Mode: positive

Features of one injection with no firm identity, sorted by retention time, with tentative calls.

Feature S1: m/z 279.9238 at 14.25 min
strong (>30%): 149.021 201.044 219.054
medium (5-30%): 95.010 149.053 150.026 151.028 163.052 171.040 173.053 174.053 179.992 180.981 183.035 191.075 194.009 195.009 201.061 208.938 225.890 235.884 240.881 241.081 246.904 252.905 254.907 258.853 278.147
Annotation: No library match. No formula scored well. Losses from the precursor: 3 H2O to 225.890.

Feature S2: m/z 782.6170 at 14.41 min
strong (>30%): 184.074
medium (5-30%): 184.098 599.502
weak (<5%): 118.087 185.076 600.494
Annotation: Best ion formula, uncertain: C45H85NO7P+. A better scan would help confirm this.
Annotated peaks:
599.502: C39H67O4+
184.098: C9H14NO3+
184.074: C5H15NO4P+

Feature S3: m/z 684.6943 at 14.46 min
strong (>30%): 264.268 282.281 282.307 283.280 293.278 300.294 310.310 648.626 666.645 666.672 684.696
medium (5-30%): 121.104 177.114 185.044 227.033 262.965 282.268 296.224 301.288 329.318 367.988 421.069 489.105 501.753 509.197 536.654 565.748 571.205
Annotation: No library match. Tentative formulas, best first: C43H90NO4+ 0.31.

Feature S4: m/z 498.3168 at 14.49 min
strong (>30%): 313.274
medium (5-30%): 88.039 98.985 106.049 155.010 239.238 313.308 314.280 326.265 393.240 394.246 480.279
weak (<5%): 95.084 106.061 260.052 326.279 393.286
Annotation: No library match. No formula scored well. By mass alone: 106.049 C3H8NO3+, 88.039 C3H6NO2+.

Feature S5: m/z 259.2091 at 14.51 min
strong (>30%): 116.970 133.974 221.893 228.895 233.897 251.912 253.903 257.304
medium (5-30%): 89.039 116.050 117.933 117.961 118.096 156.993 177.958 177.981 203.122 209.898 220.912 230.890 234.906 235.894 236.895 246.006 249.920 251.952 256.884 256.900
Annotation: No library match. No formula scored well. By mass alone: 118.096 C4H12N3O+.

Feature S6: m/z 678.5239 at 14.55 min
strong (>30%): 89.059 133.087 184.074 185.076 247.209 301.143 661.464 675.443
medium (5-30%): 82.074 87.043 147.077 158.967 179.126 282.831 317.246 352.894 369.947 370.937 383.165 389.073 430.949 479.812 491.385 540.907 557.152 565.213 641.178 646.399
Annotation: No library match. No formula scored well. By mass alone: 89.059 C4H9O2+, 87.043 C4H7O2+.

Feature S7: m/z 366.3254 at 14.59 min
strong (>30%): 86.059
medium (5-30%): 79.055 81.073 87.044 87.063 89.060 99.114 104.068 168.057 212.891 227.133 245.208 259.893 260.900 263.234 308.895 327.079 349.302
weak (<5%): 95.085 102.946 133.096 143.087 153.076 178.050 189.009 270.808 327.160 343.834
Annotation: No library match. No formula scored well. By mass alone: 89.060 C4H9O2+, 87.044 C4H7O2+, 86.059 C4H8NO+, 79.055 C6H7+.

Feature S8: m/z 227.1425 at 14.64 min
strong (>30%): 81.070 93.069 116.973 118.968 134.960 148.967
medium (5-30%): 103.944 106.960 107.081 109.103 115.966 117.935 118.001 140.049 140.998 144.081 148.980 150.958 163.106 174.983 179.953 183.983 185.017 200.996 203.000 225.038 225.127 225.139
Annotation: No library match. No formula scored well. By mass alone: 109.103 C8H13+.

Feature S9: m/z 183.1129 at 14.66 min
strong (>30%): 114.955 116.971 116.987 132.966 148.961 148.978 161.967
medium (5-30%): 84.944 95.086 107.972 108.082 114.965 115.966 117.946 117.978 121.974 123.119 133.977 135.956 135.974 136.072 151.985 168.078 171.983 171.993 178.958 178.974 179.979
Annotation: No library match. No formula scored well. By mass alone: 108.082 C7H10N+, 95.086 C7H11+.

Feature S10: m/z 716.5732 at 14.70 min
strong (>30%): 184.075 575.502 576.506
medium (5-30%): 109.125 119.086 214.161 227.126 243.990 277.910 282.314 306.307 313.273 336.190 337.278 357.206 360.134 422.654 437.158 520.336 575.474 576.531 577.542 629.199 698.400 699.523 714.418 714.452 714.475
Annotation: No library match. Tentative formulas, best first: C40H78NO9+ 0.22.

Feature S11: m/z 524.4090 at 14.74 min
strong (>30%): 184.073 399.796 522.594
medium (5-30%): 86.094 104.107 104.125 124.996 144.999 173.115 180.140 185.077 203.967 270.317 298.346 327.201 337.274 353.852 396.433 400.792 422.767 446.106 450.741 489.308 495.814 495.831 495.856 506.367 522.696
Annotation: Ion C27H59NO6P+, likely [M+H]+ of C27H58NO6P; structure open.

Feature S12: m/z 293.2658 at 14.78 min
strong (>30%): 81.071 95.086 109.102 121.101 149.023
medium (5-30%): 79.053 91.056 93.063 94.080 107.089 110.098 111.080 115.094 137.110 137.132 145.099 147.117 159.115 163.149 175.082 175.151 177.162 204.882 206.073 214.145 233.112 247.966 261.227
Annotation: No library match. No formula scored well. By mass alone: 81.071 C6H9+.

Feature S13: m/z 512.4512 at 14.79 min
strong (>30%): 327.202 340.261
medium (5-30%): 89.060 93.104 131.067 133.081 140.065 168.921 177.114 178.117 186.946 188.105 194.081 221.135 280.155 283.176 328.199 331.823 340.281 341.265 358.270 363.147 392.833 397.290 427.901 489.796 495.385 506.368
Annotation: Best ion formula, uncertain: C34H58NO2+. Some main peaks are unassigned, so the spectrum may be mixed.

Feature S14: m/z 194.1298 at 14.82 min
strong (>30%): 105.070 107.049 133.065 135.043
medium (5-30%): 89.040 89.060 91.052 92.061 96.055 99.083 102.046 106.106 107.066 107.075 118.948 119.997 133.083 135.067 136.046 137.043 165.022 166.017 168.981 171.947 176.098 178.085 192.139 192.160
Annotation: Best ion formula, uncertain: C10H16N3O+. This spectrum alone may not be enough to confirm it.
Annotated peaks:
133.065: C9H9O+
107.049: C7H7O+
105.070: C8H9+
96.055: C4H6N3+
89.040: C7H5+
Structure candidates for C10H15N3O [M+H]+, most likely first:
Guanoxyfen, N=C(N)NCCCOc1ccccc1 28%
N-[2-(1H-imidazol-5-yl)ethyl]-3-methylbut-2-enamide, CC(C)=CC(=O)NCCc1cnc[nH]1 6%
not listed 66%

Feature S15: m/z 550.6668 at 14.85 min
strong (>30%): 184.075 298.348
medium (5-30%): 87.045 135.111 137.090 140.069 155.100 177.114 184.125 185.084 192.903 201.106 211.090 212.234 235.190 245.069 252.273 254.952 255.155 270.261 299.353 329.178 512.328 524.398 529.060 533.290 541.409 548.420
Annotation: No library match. No formula scored well. By mass alone: 135.111 C5H15N2O2+, 87.045 C4H7O2+.
